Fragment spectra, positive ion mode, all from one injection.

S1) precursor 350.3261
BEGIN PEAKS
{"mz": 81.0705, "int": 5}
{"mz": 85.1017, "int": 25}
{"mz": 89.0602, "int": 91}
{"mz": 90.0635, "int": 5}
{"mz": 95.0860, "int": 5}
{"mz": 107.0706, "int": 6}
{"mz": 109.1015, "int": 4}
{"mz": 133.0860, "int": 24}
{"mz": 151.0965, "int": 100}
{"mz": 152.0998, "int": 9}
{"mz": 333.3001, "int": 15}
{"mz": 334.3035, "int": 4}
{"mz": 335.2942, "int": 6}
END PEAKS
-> [M+NH4]+ of C19H40O4; a weak lead is 2-[2-(2-tridecoxyethoxy)ethoxy]ethanol, CCCCCCCCCCCCCOCCOCCOCCO or something close to it. Class: Organooxygen compounds. RT = 338 s.
Ranked candidates for C19H40O4 [M+NH4]+: 2-[2-(2-tridecoxyethoxy)ethoxy]ethanol, CCCCCCCCCCCCCOCCOCCOCCO (56%); 2-[2-[2-(11-methyldodecoxy)ethoxy]ethoxy]ethanol, CC(C)CCCCCCCCCCOCCOCCOCCO (7%); other (37%)
Peak assignments: m/z 81.0705 C6H9+; m/z 85.1017 C6H13+; m/z 95.0860 C7H11+; m/z 107.0706 C4H11O3+; m/z 109.1015 C8H13+; m/z 151.0965 C6H15O4+; m/z 333.3001 C19H41O4+ loss of NH3

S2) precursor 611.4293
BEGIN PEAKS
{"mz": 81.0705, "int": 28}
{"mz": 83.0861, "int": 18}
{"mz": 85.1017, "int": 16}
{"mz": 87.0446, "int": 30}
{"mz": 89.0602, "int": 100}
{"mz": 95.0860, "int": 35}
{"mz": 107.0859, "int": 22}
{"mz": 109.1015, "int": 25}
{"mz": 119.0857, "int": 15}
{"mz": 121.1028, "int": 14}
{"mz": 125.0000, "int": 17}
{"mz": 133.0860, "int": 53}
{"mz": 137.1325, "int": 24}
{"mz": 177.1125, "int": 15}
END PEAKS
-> Ion formula probably C38H59O6+. A better scan would help confirm this. RT = 338 s.
Peak assignments: m/z 81.0705 C6H9+; m/z 83.0861 C6H11+; m/z 85.1017 C6H13+; m/z 87.0446 C4H7O2+; m/z 95.0860 C7H11+; m/z 107.0859 C8H11+; m/z 109.1015 C8H13+; m/z 119.0857 C9H11+; m/z 137.1325 C10H17+

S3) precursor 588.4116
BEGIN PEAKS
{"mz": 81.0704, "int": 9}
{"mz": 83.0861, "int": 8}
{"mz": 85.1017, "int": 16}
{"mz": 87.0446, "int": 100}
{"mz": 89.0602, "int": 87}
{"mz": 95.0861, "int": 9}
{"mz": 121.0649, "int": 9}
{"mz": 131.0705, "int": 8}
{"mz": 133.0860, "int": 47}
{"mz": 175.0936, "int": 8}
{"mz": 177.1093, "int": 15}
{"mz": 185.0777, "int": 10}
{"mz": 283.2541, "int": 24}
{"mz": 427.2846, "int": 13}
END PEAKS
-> [M+NH4]+ of C31H54O9; best candidate, uncertain: CCCCCCCCCc1ccc(OCCOCCOCCOCCOCCOCCOCCOC(C)=O)cc1. A better scan would help confirm this. RT = 338 s.
Ranked candidates for C31H54O9 [M+NH4]+: CCCCCCCCCc1ccc(OCCOCCOCCOCCOCCOCCOCCOC(C)=O)cc1 (56%); CCCCCCCCCc1ccc(OCCOCCOCCOCCOCCOCCOCCOCC=O)cc1 (3%); CCCCCCCCCc1ccc(OCCOCCOCCOCCOCCOCCOCCCC(=O)O)cc1 (3%); other (38%)
Peak assignments: m/z 81.0704 C6H9+; m/z 83.0861 C6H11+; m/z 85.1017 C6H13+; m/z 87.0446 C4H7O2+; m/z 95.0861 C7H11+; m/z 121.0649 C8H9O+; m/z 131.0705 C6H11O3+

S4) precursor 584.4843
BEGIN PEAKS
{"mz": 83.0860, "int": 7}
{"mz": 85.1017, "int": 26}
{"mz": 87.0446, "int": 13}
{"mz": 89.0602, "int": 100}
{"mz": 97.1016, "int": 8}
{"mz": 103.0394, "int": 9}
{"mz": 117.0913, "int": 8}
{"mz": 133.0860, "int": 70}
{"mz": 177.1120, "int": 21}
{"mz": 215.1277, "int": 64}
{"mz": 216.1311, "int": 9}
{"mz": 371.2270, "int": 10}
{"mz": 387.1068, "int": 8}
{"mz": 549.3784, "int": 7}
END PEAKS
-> By mass alone: 117.0913 C6H13O2+, 103.0394 C4H7O3+, 97.1016 C7H13+, 89.0602 C4H9O2+, 87.0446 C4H7O2+, 85.1017 C6H13+, 83.0860 C6H11+. RT = 339 s

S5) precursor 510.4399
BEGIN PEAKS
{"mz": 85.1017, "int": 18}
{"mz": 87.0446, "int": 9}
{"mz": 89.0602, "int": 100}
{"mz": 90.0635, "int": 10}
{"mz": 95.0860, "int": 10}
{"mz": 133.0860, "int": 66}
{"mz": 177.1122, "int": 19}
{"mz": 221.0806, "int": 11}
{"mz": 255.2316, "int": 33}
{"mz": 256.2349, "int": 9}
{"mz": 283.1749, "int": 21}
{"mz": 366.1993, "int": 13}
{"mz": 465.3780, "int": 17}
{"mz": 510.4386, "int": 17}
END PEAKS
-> By mass alone: 95.0860 C7H11+, 89.0602 C4H9O2+, 87.0446 C4H7O2+, 85.1017 C6H13+. RT = 339 s

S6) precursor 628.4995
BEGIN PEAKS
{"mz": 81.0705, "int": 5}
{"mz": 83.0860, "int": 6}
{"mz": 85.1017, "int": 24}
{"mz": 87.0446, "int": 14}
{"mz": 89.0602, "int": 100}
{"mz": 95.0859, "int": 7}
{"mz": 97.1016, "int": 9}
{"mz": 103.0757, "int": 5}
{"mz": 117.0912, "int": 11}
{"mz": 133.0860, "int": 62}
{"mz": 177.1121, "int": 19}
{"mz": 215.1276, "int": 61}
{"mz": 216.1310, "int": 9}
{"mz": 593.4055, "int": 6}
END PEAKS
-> Likely formula C32H66O10 ([M+NH4]+, ion C32H70NO10+). Class: Organooxygen compounds. A better scan would help confirm this. RT = 339 s.
Ranked candidates for C32H66O10 [M+NH4]+: CCCCCCCCCCOCC(C)OCC(C)OCC(C)OCC(C)OCCOCCOCCOCCOCCO (in silico) (15%); other (85%)
Peak assignments: m/z 81.0705 C6H9+; m/z 83.0860 C6H11+; m/z 85.1017 C6H13+; m/z 87.0446 C4H7O2+; m/z 89.0602 C4H9O2+; m/z 95.0859 C7H11+; m/z 97.1016 C7H13+; m/z 103.0757 C5H11O2+; m/z 117.0912 C6H13O2+; m/z 177.1121 C8H17O4+; m/z 215.1276 C11H19O4+

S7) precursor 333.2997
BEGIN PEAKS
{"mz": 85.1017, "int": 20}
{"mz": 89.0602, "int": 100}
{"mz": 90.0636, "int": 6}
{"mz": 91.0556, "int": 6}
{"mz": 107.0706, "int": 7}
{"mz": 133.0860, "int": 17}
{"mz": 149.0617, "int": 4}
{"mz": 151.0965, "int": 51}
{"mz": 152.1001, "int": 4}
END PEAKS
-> [M+H]+ of C19H40O4; a weak lead is 2-[2-(2-tridecoxyethoxy)ethoxy]ethanol, CCCCCCCCCCCCCOCCOCCOCCO or something close to it. Class: Organooxygen compounds. RT = 340 s.
Ranked candidates for C19H40O4 [M+H]+: 2-[2-(2-tridecoxyethoxy)ethoxy]ethanol, CCCCCCCCCCCCCOCCOCCOCCO (63%); 2-[2-[2-(11-methyldodecoxy)ethoxy]ethoxy]ethanol, CC(C)CCCCCCCCCCOCCOCCOCCO (4%); other (33%)
Peak assignments: m/z 85.1017 C6H13+; m/z 107.0706 C4H11O3+; m/z 151.0965 C6H15O4+

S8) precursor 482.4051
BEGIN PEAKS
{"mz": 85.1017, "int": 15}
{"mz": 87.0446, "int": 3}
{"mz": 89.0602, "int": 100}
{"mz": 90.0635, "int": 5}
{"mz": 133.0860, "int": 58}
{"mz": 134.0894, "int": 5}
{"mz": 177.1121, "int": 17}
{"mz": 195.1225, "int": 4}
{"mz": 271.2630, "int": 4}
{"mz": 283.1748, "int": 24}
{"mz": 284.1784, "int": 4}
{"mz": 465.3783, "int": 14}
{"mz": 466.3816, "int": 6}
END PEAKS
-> Likely formula C25H52O7 ([M+NH4]+, ion C25H56NO7+). Class: Organooxygen compounds. RT = 341 s.
Ranked candidates for C25H52O7 [M+NH4]+: CCCCCCCCCCCCCOCCOCCOCCOCCOCCOCCO (27%); CCCCCCCCCCCC(C)OCCOCCOCCOCCOCCOCCO (in silico) (8%); other (65%)
Peak assignments: m/z 85.1017 C6H13+; m/z 283.1748 C12H27O7+; m/z 465.3783 C25H53O7+ loss of NH3

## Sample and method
Listed for the study as a whole: Homo sapiens, environmental samples
MS platform: Orbitrap (Q-Exactive)
Preparation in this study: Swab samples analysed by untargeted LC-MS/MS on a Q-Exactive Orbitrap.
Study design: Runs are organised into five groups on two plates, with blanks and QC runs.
Material: swab
